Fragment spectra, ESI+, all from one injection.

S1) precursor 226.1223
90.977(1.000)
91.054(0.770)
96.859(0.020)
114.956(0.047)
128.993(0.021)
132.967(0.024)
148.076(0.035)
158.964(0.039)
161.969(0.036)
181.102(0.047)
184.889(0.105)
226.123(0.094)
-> Ion formula C15H16NO+; adduct and structure open. Some main peaks are unassigned, so the spectrum may be mixed. Observed at 2.4 min.

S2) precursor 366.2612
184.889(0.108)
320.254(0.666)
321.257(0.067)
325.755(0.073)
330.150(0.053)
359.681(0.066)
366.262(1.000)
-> Best ion formula, uncertain: C19H37NNaO4+. This scan alone may not settle the call. Observed at 2.4 min.

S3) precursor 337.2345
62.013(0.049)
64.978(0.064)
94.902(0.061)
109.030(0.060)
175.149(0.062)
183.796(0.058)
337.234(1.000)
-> Best ion formula, uncertain: C18H34NaO4+. Another ion of the same compound would help confirm this. Observed at 2.4 min.

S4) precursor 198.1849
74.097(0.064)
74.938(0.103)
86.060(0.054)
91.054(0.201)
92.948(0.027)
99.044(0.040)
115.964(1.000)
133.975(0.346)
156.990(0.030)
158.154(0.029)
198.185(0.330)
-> Best ion formula, uncertain: C12H24NO+. This scan alone may not settle the call. Some main peaks are unassigned, so the spectrum may be mixed. Observed at 2.4 min.

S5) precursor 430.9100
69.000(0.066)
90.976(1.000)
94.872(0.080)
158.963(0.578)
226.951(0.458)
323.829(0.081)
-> Reads as inorganic or metal-containing ion. Confidence 0.80. Observed at 2.5 min.

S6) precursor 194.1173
58.065(0.185) C3H8N+
69.070(0.010)
79.054(0.012)
84.062(0.011)
107.049(0.019)
111.968(0.080)
112.967(0.073)
129.979(0.028)
130.966(0.019)
130.977(0.016)
135.044(0.534) C8H7O2+ (C3H9N lost)
136.048(0.018)
148.977(0.074)
169.979(0.013)
194.117(1.000) C11H16NO2+ precursor
-> Ion C11H16NO2+, likely [M]+ of C11H16NO2; structure open. Confidence 0.74. Observed at 2.6 min.
Structure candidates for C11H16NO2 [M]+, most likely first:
  (4-carboxyphenyl)methyl-trimethylazanium, C[N+](C)(C)Cc1ccc(C(=O)O)cc1: 0.32
  not listed: 0.68

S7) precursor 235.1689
57.070(0.165) C4H9+
81.070(0.016) C6H9+
179.106(0.264) C11H15O2+ (C4H8 lost)
213.011(0.027)
235.169(1.000) C15H23O2+ precursor
-> Tentatively 3,5-Ditert-butyl-4-hydroxybenzaldehyde, CC(C)(C)c1cc(C=O)cc(C(C)(C)C)c1O (C15H22O2, [M+H]+). Confidence 0.55. Observed at 2.5 min.
Structure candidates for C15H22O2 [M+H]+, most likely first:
  3,5-Ditert-butyl-4-hydroxybenzaldehyde, CC(C)(C)c1cc(C=O)cc(C(C)(C)C)c1O: 0.55
  3,5-Di-tert-butylsalicylaldehyde, CC(C)(C)c1cc(C=O)c(O)c(C(C)(C)C)c1: 0.06
  not listed: 0.39

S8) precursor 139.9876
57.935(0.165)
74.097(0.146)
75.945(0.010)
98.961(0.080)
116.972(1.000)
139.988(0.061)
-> Reads as inorganic or metal-containing ion. Confidence 0.80. Observed at 2.4 min.

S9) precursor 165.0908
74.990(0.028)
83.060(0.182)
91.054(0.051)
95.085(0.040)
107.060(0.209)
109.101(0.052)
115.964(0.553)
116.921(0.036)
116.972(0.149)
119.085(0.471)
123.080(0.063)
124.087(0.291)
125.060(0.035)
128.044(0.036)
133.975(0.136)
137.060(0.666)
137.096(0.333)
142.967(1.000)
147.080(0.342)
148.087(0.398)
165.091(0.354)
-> Ion C10H13O2+, likely [M+H]+ of C10H12O2; structure open. Observed at 2.5 min.

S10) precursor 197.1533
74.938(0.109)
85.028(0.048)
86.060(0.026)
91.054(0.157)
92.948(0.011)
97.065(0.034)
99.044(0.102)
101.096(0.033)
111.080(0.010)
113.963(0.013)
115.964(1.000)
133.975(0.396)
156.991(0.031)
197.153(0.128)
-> Best ion formula, uncertain: C12H21O2+. Some main peaks are unassigned, so the spectrum may be mixed. Observed at 2.4 min.

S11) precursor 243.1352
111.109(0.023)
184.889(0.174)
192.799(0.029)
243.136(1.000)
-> Ion formula C14H20NaO2+; adduct and structure open. Another ion of the same compound would help confirm this. Observed at 2.5 min.

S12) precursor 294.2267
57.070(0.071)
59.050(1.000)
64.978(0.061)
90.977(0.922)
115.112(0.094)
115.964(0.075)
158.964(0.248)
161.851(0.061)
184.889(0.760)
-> Best ion formula, uncertain: C14H32NO5+. This scan alone may not settle the call. Some main peaks are unassigned, so the spectrum may be mixed. Observed at 2.5 min.

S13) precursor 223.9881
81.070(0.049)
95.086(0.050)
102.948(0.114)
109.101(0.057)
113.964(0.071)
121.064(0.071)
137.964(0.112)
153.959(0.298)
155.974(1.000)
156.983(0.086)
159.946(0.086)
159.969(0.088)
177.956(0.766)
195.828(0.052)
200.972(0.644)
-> Reads as inorganic or metal-containing ion. Confidence 0.80. Observed at 2.5 min.

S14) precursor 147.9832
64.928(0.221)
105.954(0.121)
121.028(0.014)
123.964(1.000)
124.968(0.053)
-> Reads as inorganic or metal-containing ion. Confidence 0.80. Observed at 2.4 min.

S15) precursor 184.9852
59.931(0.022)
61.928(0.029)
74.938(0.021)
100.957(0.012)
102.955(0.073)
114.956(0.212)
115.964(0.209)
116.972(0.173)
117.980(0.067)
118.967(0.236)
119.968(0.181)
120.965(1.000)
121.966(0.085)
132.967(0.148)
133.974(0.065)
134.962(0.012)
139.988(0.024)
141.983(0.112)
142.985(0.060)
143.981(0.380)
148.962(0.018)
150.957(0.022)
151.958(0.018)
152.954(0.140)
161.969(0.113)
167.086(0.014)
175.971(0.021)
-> Reads as inorganic or metal-containing ion. Confidence 0.80. Observed at 2.4 min.

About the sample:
MS platform: Q Exactive
Run details: run type: blank
Title: ONR Primary - Rat - fecal
